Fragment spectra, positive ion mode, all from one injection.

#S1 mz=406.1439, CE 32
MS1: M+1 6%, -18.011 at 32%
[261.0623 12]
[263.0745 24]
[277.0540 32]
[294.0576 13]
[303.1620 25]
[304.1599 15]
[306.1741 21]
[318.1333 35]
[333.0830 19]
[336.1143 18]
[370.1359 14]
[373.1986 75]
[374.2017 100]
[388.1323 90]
Reads as metal adduct ion. Estimated probability 0.51. RT = 10.3 min

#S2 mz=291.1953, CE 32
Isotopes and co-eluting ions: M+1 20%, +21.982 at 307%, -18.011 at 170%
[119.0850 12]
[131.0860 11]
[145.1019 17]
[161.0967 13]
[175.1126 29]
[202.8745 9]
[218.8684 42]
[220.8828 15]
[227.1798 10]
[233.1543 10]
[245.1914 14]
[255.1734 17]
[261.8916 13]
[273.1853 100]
Precursor loses H2O to 273.1853, 2 H2O to 255.1734. Fragments with one fitting formula: 131.0860 C10H11+. RT = 10.3 min

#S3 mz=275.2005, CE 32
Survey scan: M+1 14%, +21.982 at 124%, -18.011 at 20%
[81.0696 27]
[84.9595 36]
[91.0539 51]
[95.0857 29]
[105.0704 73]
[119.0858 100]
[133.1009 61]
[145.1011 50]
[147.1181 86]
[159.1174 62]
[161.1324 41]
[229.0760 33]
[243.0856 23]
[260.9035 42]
Fragments with one fitting formula: 161.1324 C12H17+, 159.1174 C12H15+, 145.1011 C11H13+, 133.1009 C10H13+, 119.0858 C9H11+, 105.0704 C8H9+, 95.0857 C7H11+, 91.0539 C7H7+, 81.0696 C6H9+. RT = 10.3 min

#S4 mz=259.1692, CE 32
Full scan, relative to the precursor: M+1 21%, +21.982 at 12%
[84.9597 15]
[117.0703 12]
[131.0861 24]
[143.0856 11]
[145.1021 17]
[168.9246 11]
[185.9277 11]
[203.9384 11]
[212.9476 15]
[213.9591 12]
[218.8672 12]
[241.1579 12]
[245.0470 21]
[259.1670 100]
Precursor loses H2O to 241.1579. Fragments with one fitting formula: 143.0856 C11H11+, 131.0861 C10H11+, 117.0703 C9H9+. RT = 10.3 min

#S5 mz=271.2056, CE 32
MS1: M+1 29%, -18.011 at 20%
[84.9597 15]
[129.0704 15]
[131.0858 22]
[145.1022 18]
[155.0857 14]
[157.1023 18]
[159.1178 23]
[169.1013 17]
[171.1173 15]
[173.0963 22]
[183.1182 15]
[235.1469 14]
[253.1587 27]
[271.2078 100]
Fragments with one fitting formula: 171.1173 C13H15+, 169.1013 C13H13+, 155.0857 C12H11+, 131.0858 C10H11+, 129.0704 C10H9+. RT = 10.3 min

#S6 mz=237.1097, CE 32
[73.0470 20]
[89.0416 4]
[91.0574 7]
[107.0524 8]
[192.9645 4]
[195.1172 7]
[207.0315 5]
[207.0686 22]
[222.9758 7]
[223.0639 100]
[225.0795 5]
Reads as siloxane background ion. Estimated probability 0.95. The spectrum may be mixed. RT = 10.3 min

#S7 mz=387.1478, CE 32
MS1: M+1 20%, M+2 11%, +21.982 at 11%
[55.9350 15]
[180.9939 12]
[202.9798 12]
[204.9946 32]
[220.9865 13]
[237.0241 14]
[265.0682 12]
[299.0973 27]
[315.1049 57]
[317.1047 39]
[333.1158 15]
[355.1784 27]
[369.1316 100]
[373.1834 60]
Precursor loses 3 H2O to 333.1158. RT = 10.3 min

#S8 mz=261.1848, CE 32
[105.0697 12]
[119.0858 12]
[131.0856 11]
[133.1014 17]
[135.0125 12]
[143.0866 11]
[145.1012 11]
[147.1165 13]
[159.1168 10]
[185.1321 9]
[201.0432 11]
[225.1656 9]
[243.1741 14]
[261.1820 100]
Precursor loses H2O to 243.1741. Ranked ion formulas (unconfirmed): C17H25O2+ (62% of fragment height). Assuming C17H25O2+: assigned ions: 243.1741 C17H23O+, 185.1321 C14H17+, 159.1168 C12H15+, 147.1165 C11H15+, 145.1012 C11H13+, 143.0866 C11H11+, 133.1014 C10H13+, 131.0856 C10H11+, 119.0858 C9H11+, 105.0697 C8H9+. The spectrum may be mixed. RT = 10.3 min

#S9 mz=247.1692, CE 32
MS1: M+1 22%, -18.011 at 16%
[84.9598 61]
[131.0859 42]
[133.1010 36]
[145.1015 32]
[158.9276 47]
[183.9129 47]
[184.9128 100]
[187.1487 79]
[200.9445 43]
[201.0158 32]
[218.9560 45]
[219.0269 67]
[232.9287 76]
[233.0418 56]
Precursor loses C2H4O2 to 187.1487. Fragments with one fitting formula: 145.1015 C11H13+, 133.1010 C10H13+, 131.0859 C10H11+. RT = 10.3 min

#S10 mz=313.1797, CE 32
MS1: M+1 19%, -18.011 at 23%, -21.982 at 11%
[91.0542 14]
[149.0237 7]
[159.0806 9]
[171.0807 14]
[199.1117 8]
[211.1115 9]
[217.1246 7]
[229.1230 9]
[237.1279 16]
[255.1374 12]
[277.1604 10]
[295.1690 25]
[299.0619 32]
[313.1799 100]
Precursor loses H2O to 295.1690. Fragments with one fitting formula: 91.0542 C7H7+. RT = 10.3 min

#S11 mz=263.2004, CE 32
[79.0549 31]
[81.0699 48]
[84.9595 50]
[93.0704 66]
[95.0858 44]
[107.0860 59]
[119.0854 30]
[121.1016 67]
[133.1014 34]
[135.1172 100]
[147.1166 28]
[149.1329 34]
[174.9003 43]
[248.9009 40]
Ranked ion formulas (unconfirmed): C17H27O2+ (72% of fragment height). Assuming C17H27O2+: main product ions: 149.1329 C11H17+, 147.1166 C11H15+, 135.1172 C10H15+, 133.1014 C10H13+, 121.1016 C9H13+, 119.0854 C9H11+, 107.0860 C8H11+, 95.0858 C7H11+, 93.0704 C7H9+, 81.0699 C6H9+, 79.0549 C6H7+. The spectrum may be mixed. RT = 10.3 min

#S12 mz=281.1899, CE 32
[81.0700 4] "C6H9+"
[155.0858 4] "C12H11+ loss of C8H14O"
[169.1014 7] "C13H13+ loss of C7H12O"
[181.1003 6] "C14H13+ loss of C6H12O"
[183.1176 10] "C14H15+ loss of C6H10O"
[195.1172 6] "C15H15+ loss of C5H10O"
[197.0961 4] "C14H13O+ loss of C6H12"
[197.1335 7] "C15H17+ loss of C5H8O"
[207.1178 7] "C16H15+ loss of C4H10O"
[221.1324 6] "C17H17+ loss of C3H8O"
[223.1487 11] "C17H19+ loss of C3H6O"
[225.1271 4] "C16H17O+ loss of C4H8"
[263.1785 21]
[281.1910 100] "precursor"
Composition C20H25O+; not identified further. Estimated probability 0.99. The spectrum may be mixed. RT = 10.3 min

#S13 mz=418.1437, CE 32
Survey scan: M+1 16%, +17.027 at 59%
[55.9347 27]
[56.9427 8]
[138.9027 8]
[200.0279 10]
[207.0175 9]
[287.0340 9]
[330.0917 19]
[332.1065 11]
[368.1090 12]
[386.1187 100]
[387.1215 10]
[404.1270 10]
Probably not a sample metabolite as such: iron adduct ion, FeC18H33NO4Cl+. A better scan would help confirm this. Estimated probability 0.76. RT = 10.3 min

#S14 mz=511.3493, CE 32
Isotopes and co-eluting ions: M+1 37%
[70.0653 33] "C4H8N+"
[72.0809 9] "C4H10N+"
[81.0702 9] "C6H9+"
[95.0859 9] "C7H11+"
[98.0965 12] "C6H12N+"
[112.0871 15] "C5H10N3+"
[114.1028 24] "C5H12N3+"
[175.1196 10] "C6H15N4O2+"
[390.3002 12] "C24H40NO3+ loss of C2H7N3O3"
[414.3164 8]
[432.3243 11]
[449.3484 76] "C25H45N4O3+ loss of CH2O3"
[493.3402 39] "C26H45N4O5+ loss of H2O"
[511.3523 100] "precursor"
C26H47N4O6+; most likely C26H46N4O6 as [M+H]+. No structure assigned. Estimated probability 0.74. RT = 10.3 min

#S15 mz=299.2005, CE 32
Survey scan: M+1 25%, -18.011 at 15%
[131.0854 4] "C10H11+ loss of C10H16O2"
[143.0854 5] "C11H11+ loss of C9H16O2"
[145.1016 4] "C11H13+ loss of C9H14O2"
[157.1013 5] "C12H13+ loss of C8H14O2"
[169.1010 5] "C13H13+ loss of C7H14O2"
[171.1167 10] "C13H15+ loss of C7H12O2"
[183.1163 5] "C14H15+ loss of C6H12O2"
[185.1324 8] "C14H17+ loss of C6H10O2"
[187.1114 6] "C13H15O+ loss of C7H12O"
[197.1324 6] "C15H17+ loss of C5H10O2"
[199.1115 5] "C14H15O+ loss of C6H12O"
[263.1793 5] "C20H23+ loss of 2 H2O"
[281.1889 15]
[299.2003 100] "precursor"
Composition C20H27O2+; not identified further. Estimated probability 1.00. RT = 10.3 min

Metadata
Mass spectrometer: Thermo Q Exactive HF-X Orbitrap
Study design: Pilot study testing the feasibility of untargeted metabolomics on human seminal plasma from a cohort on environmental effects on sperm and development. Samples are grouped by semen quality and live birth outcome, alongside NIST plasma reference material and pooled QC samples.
Sample: run type: pooled QC; chromatography: Reversed phase; Acquity UPLC HSS T3 C18 (100 x 2.1mm, 1.8um); material: Seminal plasma
Data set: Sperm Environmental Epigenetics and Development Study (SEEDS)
